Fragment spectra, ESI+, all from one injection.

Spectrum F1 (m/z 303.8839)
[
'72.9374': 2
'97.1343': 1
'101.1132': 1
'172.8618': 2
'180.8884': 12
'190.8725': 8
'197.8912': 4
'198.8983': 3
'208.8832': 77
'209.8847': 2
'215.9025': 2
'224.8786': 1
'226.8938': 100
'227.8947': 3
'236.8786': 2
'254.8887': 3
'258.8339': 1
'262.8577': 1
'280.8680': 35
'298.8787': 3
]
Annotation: Likely inorganic or metal-containing ion. tR 0.0 min.

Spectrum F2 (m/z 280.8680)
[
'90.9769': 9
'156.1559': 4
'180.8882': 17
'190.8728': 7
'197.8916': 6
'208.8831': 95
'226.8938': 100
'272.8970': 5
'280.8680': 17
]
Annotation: Likely inorganic or metal-containing ion. tR 0.1 min.

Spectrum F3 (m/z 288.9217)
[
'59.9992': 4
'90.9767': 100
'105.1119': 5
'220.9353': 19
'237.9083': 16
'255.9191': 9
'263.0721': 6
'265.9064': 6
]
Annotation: Likely inorganic or metal-containing ion. tR 0.1 min.

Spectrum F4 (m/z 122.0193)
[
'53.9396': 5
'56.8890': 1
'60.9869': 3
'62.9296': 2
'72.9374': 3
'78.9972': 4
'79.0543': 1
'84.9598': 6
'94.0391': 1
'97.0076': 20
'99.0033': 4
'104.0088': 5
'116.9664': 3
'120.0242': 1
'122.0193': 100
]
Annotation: Losses from the precursor: H2O to 104.0088. No formula scored well. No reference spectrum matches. tR 0.2 min.

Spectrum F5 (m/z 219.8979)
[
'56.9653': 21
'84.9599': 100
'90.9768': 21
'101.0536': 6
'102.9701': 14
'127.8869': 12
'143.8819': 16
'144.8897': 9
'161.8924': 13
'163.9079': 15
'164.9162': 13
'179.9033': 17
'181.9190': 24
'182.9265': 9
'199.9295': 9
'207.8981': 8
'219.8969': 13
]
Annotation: Likely inorganic or metal-containing ion. tR 0.2 min.

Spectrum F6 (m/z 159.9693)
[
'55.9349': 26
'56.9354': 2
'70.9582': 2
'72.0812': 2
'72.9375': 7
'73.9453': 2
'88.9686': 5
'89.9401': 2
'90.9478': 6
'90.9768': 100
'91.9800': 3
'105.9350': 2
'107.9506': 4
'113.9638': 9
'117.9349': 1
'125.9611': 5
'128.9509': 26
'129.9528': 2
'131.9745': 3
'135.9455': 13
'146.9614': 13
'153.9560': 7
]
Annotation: Likely inorganic or metal-containing ion. tR 0.2 min.

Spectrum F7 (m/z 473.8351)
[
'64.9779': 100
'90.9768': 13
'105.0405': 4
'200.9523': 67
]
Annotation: Likely inorganic or metal-containing ion. tR 0.3 min.

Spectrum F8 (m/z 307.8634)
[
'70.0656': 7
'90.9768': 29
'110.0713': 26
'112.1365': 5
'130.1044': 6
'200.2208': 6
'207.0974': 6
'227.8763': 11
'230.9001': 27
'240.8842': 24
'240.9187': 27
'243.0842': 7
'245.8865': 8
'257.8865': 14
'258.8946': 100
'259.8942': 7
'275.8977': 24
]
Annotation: Likely inorganic or metal-containing ion. tR 0.3 min.

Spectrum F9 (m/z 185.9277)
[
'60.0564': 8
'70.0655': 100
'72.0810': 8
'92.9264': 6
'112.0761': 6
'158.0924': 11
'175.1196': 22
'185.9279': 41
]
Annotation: No formula scored well. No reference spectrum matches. tR 0.3 min.

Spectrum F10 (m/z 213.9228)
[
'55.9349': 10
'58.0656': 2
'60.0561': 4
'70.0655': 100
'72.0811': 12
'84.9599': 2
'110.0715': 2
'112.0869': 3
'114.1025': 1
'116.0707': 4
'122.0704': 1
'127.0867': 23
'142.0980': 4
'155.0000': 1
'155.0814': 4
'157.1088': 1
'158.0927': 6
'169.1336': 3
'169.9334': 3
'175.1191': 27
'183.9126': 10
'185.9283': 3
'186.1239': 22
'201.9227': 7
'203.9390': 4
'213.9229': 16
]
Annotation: No formula scored well. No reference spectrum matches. tR 0.3 min.

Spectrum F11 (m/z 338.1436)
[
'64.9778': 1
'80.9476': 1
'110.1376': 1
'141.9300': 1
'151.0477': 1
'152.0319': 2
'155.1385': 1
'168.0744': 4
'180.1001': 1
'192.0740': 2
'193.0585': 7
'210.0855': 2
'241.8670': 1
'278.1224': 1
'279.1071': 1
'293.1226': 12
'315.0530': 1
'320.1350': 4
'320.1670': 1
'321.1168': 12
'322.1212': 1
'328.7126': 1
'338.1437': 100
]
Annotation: Likely N2-Acetyl-glutaminyl-glutamamide, CC(=O)NC(CCC(N)=O)C(=O)NC(CCC(N)=O)C(N)=O or a close isomer (C12H21N5O5, [M+Na]+). tR 0.3 min.
Structure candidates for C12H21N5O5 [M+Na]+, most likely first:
0.76 N2-Acetyl-glutaminyl-glutamamide, CC(=O)NC(CCC(N)=O)C(=O)NC(CCC(N)=O)C(N)=O
0.24 not listed
Annotated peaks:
151.0477 C5H8N2NaO2+
152.0319 C5H7NNaO3+
168.0744 C5H11N3NaO2+
180.1001 C8H15NNaO2+
192.0740 C7H11N3NaO2+
193.0585 C7H10N2NaO3+
210.0855 C7H13N3NaO3+
278.1224 C10H17N5NaO3+ (C2H4O2 lost)
279.1071 C10H16N4NaO4+ (C2H5NO lost)
293.1226 C11H18N4NaO4+ (CH3NO lost)
321.1168 C12H18N4NaO5+ (NH3 lost)
338.1437 C12H21N5NaO5+ (precursor)

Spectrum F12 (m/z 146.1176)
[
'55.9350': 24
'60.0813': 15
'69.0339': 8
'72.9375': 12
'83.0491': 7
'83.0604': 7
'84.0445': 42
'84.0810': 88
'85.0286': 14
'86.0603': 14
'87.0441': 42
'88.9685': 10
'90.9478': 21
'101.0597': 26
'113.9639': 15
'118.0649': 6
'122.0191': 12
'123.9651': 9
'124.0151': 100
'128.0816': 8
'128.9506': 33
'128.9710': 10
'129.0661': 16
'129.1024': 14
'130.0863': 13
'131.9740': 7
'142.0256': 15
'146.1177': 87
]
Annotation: Tentative composition C7H16NO2+. tR 0.4 min.

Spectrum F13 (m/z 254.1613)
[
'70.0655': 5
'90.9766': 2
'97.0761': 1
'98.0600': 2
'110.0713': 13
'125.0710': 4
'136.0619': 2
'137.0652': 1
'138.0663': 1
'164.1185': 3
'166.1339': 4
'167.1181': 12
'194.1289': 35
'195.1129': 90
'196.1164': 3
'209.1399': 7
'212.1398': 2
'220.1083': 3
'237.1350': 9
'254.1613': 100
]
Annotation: [M+H]+ of C11H19N5O2; a weak lead is Verpacamide A, NC(N)=NCCCC1NC(=O)C2CCCN2C1=O or something close to it. Likely class: Carboxylic acids and derivatives. tR 0.4 min.
Structure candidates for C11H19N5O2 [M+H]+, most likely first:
0.59 Verpacamide A, NC(N)=NCCCC1NC(=O)C2CCCN2C1=O
0.41 not listed
Annotated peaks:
70.0655 C4H8N+
110.0713 C5H8N3+
125.0710 C6H9N2O+
166.1339 C9H16N3+ (C2H4N2O2 lost)
167.1181 C9H15N2O+ (C2H5N3O lost)
194.1289 C10H16N3O+ (CH4N2O lost)
195.1129 C10H15N2O2+ (CH5N3 lost)
209.1399 C10H17N4O+ (CH3NO lost)
237.1350 C11H17N4O2+ (NH3 lost)
254.1613 C11H20N5O2+ (precursor)

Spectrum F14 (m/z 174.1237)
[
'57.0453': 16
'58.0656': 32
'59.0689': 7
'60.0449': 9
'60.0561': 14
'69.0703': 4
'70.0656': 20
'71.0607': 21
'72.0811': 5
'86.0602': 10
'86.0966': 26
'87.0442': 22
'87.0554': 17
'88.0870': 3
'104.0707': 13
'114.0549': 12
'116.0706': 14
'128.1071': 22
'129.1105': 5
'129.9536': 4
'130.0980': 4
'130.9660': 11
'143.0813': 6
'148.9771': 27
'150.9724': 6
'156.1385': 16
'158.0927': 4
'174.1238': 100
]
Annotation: Ion C7H16N3O2+, likely [M+H]+ of C7H15N3O2; structure open. A better scan would help confirm this. tR 0.4 min.
Annotated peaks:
57.0453 C2H5N2+
58.0656 C3H8N+
60.0449 C2H6NO+
69.0703 C5H9+
70.0656 C4H8N+
71.0607 C3H7N2+
72.0811 C4H10N+
86.0602 C4H8NO+ (C3H8N2O lost)
86.0966 C5H12N+ (C2H4N2O2 lost)
87.0442 C4H7O2+ (C3H9N3 lost)
87.0554 C3H7N2O+ (C4H9NO lost)
88.0870 C3H10N3+ (C4H6O2 lost)
104.0707 C4H10NO2+ (C3H6N2 lost)
114.0549 C5H8NO2+ (C2H8N2 lost)
116.0706 C5H10NO2+ (C2H6N2 lost)
130.0980 C5H12N3O+ (C2H4O lost)
143.0813 C6H11N2O2+ (CH5N lost)
158.0927 C6H12N3O2+ (CH4 lost)
174.1238 C7H16N3O2+ (precursor)

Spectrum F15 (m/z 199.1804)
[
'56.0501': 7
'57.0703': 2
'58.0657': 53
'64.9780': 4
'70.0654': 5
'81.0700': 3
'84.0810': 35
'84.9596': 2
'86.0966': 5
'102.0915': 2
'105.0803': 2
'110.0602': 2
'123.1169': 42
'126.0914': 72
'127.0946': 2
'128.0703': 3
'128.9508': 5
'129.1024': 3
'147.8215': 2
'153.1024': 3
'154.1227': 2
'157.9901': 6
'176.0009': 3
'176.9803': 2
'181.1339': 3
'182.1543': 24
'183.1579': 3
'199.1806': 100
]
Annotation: [M+H]+ of C11H22N2O, probably N-(2,2,6,6-tetramethylpiperidin-4-yl)acetamide, CC(=O)NC1CC(C)(C)NC(C)(C)C1. tR 0.4 min.
Structure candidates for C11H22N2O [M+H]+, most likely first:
0.74 N-(2,2,6,6-tetramethylpiperidin-4-yl)acetamide, CC(=O)NC1CC(C)(C)NC(C)(C)C1
0.26 not listed
Annotated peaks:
56.0501 C3H6N+
58.0657 C3H8N+
70.0654 C4H8N+
81.0700 C6H9+
84.0810 C5H10N+ tetrahydropyridinium (piperidine type)
86.0966 C5H12N+
123.1169 C9H15+ (C2H8N2O lost)
126.0914 C7H12NO+ (C4H11N lost)
129.1024 C6H13N2O+ (C5H10 lost)
182.1543 C11H20NO+ (NH3 lost)
199.1806 C11H23N2O+ (precursor)

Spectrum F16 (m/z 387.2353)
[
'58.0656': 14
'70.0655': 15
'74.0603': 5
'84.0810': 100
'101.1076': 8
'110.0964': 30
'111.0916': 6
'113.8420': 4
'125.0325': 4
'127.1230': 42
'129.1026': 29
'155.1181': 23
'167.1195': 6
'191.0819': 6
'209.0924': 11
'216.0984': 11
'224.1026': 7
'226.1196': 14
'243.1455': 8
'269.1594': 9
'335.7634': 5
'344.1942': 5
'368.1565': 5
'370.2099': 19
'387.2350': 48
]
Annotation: Tentative composition C16H31N6O5+. tR 0.4 min.
Annotated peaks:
58.0656 C3H8N+
70.0655 C4H8N+
74.0603 C3H8NO+
84.0810 C5H10N+
101.1076 C5H13N2+
110.0964 C7H12N+
111.0916 C6H11N2+
127.1230 C7H15N2+
129.1026 C6H13N2O+
155.1181 C8H15N2O+
191.0819 C10H11N2O2+
209.0924 C10H13N2O3+
216.0984 C8H14N3O4+
224.1026 C10H14N3O3+
226.1196 C10H16N3O3+
243.1455 C10H19N4O3+
344.1942 C14H26N5O5+ (C2H5N lost)
370.2099 C16H28N5O5+ (NH3 lost)
387.2350 C16H31N6O5+ (precursor)

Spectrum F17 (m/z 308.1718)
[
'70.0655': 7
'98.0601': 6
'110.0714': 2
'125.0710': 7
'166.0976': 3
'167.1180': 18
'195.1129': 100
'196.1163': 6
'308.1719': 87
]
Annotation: Ion C14H22N5O3+, likely [M+H]+ of C14H21N5O3; structure open. tR 0.6 min.
Annotated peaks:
70.0655 C4H8N+
98.0601 C5H8NO+
125.0710 C6H9N2O+
167.1180 C9H15N2O+
195.1129 C10H15N2O2+
308.1719 C14H22N5O3+ (precursor)

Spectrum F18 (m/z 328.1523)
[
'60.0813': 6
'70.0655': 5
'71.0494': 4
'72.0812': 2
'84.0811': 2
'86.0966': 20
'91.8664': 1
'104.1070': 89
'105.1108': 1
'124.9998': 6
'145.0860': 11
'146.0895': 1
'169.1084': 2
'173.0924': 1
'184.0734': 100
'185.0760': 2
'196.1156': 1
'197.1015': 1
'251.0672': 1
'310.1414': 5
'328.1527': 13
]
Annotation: Tentatively the lipid LPC 4:0 (C12H26NO7P, [M+H]+). tR 0.6 min.
Annotated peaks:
60.0813 C3H10N+
70.0655 C4H8N+
86.0966 C5H12N+
104.1070 C5H14NO+
124.9998 C2H6O4P+
145.0860 C7H13O3+
184.0734 C5H15NO4P+
310.1414 C12H25NO6P+ (H2O lost)
328.1527 C12H27NO7P+ (precursor)

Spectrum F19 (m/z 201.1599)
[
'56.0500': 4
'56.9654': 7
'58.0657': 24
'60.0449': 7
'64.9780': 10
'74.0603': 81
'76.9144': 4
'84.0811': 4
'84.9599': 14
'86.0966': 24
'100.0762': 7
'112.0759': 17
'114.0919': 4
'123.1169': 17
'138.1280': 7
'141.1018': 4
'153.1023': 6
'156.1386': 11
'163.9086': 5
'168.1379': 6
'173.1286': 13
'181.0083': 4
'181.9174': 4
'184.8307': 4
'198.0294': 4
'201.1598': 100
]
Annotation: [M+H]+ of C10H20N2O2, probably N-(1-hydroxy-2,2,6,6-tetramethylpiperidin-4-yl)formamide, CC1(C)CC(NC=O)CC(C)(C)N1O. tR 0.6 min.
Structure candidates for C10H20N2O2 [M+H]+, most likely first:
0.71 N-(1-hydroxy-2,2,6,6-tetramethylpiperidin-4-yl)formamide, CC1(C)CC(NC=O)CC(C)(C)N1O
0.29 not listed
Annotated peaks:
56.0500 C3H6N+
58.0657 C3H8N+
60.0449 C2H6NO+
74.0603 C3H8NO+
84.0811 C5H10N+ tetrahydropyridinium (piperidine type)
86.0966 C5H12N+
100.0762 C5H10NO+
112.0759 C6H10NO+ (C4H11NO lost)
114.0919 C6H12NO+ (C4H9NO lost)
123.1169 C9H15+ (CH6N2O2 lost)
138.1280 C9H16N+ (CH5NO2 lost)
141.1018 C7H13N2O+ (C3H8O lost)
153.1023 C8H13N2O+ (C2H8O lost)
156.1386 C9H18NO+ (CH3NO lost)
173.1286 C8H17N2O2+ (C2H4 lost)
201.1598 C10H21N2O2+ (precursor)

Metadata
Source: Pseudomonas psychrophila
Instrument: Q Exactive
Preparation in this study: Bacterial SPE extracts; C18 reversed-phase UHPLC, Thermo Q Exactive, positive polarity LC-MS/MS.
Method: C18 RP, positive, Q Exactive
Study: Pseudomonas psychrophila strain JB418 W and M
